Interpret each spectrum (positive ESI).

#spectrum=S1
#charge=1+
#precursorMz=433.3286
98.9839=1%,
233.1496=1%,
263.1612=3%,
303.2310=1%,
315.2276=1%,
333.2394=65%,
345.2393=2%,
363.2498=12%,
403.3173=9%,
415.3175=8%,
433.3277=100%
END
Mass differences fit H2O to 415.3175, CH2O to 403.3173. Candidate ion formulas, none certain: C25H46NaO4+, score 0.08. Elutes at 19.0 min.

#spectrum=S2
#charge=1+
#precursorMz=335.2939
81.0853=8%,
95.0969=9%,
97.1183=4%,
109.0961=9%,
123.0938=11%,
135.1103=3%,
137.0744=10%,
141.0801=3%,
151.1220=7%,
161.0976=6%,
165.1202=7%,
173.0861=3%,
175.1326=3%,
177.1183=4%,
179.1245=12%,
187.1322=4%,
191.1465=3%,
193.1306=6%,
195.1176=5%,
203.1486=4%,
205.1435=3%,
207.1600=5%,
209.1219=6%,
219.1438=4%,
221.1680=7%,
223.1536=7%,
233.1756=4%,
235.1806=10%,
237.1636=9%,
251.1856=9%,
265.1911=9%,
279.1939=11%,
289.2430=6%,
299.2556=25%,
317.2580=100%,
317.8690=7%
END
The ion is C22H39O2+. A better scan would help confirm this. Much of the strong signal is not assigned to this ion. Elutes at 18.7 min.

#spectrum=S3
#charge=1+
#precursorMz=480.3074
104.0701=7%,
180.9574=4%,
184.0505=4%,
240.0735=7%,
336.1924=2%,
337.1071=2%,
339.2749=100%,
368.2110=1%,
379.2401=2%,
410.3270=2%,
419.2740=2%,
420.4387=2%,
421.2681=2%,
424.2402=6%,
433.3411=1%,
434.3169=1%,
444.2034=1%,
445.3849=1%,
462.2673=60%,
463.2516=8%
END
Tentatively the lipid LPE 18:1 (C23H46NO7P, [M+H]+). A better scan would help confirm this. Elutes at 19.2 min.
Peaks:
- m/z 104.0701 C4H10NO2+

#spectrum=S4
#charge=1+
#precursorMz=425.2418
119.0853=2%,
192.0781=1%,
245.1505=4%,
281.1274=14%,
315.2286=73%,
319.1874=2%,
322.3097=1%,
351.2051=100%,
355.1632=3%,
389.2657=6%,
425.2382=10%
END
Candidate ion formulas, none certain: C25H33N2O4+, score 0.68; C21H39NaO5P+, score 0.10. If right, neutral C25H32N2O4, [M+H]+. If C25H33N2O4+: peaks explained: 351.2051 C22H27N2O2+, 281.1274 C17H17N2O2+, 245.1505 C11H21N2O4+. Elutes at 18.0 min.

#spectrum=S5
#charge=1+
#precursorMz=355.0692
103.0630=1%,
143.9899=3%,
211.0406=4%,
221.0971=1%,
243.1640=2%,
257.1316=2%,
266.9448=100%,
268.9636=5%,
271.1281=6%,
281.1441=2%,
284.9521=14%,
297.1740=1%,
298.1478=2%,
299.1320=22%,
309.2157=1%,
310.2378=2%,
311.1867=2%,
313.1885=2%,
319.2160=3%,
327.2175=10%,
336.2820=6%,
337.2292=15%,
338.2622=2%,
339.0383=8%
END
Reads as siloxane background ion. A better scan would help confirm this. Elutes at 18.2 min.

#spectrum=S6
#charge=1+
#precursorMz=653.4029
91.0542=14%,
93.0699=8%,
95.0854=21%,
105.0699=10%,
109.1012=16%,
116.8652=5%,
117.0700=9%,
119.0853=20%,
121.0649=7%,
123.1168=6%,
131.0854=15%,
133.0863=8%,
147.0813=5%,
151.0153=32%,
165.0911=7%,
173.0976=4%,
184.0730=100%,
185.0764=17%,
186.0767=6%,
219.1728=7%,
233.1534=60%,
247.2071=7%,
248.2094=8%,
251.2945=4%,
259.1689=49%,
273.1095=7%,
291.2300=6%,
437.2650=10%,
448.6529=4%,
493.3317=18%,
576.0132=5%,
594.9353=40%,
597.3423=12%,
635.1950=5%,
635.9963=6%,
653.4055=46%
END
Mass differences fit C4H8 to 597.3423. Low-mass fragments fit 133.0863 C6H13O3+, 131.0854 C10H11+, 123.1168 C9H15+, 121.0649 C8H9O+, 119.0853 C9H11+, 117.0700 C9H9+, 109.1012 C8H13+, 105.0699 C8H9+, 95.0854 C7H11+, 93.0699 C7H9+, 91.0542 C7H7+. Elutes at 18.6 min.

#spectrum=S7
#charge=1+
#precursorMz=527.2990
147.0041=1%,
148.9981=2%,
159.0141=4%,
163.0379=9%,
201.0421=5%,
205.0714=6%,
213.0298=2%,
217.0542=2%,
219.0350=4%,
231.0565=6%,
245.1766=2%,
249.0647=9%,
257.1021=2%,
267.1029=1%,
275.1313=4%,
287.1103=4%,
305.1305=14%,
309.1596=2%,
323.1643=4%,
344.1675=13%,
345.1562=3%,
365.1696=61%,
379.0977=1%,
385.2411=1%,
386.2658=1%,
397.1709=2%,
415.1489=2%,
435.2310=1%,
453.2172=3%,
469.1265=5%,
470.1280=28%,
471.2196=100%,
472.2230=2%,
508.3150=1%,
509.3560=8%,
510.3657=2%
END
Tentative composition C31H43O7+. A better scan would help confirm this. Much of the strong signal is not assigned to this ion. Elutes at 19.4 min.

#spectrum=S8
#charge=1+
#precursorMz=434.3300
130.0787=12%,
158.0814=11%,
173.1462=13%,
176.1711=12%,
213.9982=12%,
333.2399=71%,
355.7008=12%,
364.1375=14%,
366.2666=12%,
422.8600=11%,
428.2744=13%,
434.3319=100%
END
Mass differences fit C5H8 to 366.2666. Low-mass fragments fit 158.0814 C7H12NO3+. Elutes at 18.9 min.

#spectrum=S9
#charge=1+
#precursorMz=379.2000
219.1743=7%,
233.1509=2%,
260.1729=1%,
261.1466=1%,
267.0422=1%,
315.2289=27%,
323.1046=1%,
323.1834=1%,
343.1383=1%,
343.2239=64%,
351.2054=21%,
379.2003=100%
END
Tentative composition C20H33ClNaO3+. Elutes at 19.0 min.
Peaks:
- m/z 219.1743 C15H23O+
- m/z 315.2289 C19H32NaO2+ (loss of CHClO)
- m/z 343.2239 C20H32NaO3+ (loss of HCl)
- m/z 351.2054 C19H33ClNaO2+ (loss of CO)
- m/z 379.2003 precursor

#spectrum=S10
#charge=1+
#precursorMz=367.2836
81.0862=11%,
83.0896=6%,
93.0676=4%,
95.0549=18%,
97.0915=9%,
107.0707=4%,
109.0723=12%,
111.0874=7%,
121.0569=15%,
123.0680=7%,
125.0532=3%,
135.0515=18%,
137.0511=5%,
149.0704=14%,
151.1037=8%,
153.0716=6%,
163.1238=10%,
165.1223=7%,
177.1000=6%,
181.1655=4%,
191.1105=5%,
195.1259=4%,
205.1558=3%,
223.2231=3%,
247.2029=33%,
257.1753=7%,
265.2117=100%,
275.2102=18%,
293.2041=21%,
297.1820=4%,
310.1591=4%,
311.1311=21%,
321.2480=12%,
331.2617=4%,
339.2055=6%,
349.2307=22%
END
Tentative composition C22H39O4+. Much of the strong signal is not assigned to this ion. Elutes at 18.7 min.

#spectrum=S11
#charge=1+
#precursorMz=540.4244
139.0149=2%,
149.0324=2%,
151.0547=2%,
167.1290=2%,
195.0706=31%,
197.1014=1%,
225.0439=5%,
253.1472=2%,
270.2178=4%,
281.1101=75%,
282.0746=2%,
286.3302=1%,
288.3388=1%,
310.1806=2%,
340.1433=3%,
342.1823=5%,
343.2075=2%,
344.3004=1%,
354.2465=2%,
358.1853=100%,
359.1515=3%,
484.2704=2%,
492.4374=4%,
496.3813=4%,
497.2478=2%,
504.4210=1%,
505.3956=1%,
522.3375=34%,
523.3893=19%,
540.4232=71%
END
Tentative composition C31H58NO6+. A better scan would help confirm this. Much of the strong signal is not assigned to this ion. Elutes at 19.1 min.

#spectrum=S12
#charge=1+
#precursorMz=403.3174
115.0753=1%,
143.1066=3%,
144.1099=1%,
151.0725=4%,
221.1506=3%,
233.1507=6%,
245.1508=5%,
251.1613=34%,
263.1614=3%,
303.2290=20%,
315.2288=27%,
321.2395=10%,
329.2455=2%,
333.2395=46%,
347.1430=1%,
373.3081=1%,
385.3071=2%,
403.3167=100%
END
Low-mass fragments fit 143.1066 C8H15O2+. Candidate ion formulas, none certain: C24H44NaO3+, score 0.20. Elutes at 19.3 min.

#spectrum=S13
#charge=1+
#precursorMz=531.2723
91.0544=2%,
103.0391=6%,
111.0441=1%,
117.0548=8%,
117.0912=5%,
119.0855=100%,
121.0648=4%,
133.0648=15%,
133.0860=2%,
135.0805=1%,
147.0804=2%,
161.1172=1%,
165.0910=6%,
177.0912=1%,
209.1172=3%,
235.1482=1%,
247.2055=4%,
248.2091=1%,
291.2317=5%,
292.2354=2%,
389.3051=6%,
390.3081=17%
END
Low-mass fragments fit 119.0855 C9H11+, 117.0548 C5H9O3+, 103.0391 C4H7O3+. Candidate ion formulas, none certain: C25H43N2O8S+, score 0.17; C28H44NaO6S+, score 0.09. Elutes at 18.1 min.

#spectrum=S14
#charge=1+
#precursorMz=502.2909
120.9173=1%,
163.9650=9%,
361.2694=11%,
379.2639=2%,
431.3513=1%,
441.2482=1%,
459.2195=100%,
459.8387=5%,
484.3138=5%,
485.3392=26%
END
The ion is C23H46NNaO7P+. A better scan would help confirm this. Much of the strong signal is not assigned to this ion. Elutes at 18.3 min.

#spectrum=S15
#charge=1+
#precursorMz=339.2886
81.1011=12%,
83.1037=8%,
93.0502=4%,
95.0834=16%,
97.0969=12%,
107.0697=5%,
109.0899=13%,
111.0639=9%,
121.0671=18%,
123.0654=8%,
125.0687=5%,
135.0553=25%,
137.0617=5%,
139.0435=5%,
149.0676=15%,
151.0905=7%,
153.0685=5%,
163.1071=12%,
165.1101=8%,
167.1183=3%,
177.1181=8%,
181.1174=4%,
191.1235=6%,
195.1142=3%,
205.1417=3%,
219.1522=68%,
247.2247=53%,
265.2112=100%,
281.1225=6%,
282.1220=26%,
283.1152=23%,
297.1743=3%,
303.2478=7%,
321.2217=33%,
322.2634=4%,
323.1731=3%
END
The ion is C21H39O3+. A better scan would help confirm this. Much of the strong signal is not assigned to this ion. Elutes at 18.2 min.

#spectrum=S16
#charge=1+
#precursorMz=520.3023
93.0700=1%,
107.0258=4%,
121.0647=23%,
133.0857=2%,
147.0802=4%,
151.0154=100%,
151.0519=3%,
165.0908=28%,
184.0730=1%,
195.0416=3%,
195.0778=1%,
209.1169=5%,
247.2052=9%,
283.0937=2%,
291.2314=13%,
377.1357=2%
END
Candidate ion formulas, none certain: C25H47NO8P+, score 0.59. If C25H47NO8P+: fragments: 291.2314 C19H31O2+, 247.2052 C17H27O+, 209.1169 C12H17O3+, 165.0908 C10H13O2+, 151.0154 C4H8O4P+, 121.0647 C8H9O+. Elutes at 18.5 min.

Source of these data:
Organism or sample type: Homo sapiens
MS platform: LTQ Orbitrap Velos
Preparation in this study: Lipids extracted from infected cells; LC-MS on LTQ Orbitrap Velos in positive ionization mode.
Treatment: icSARS-CoV delta ORF6 mutant infection
Time: 36 h post-infection
Strain: 2B4
Material: cells
Dose: MOI 5
Method: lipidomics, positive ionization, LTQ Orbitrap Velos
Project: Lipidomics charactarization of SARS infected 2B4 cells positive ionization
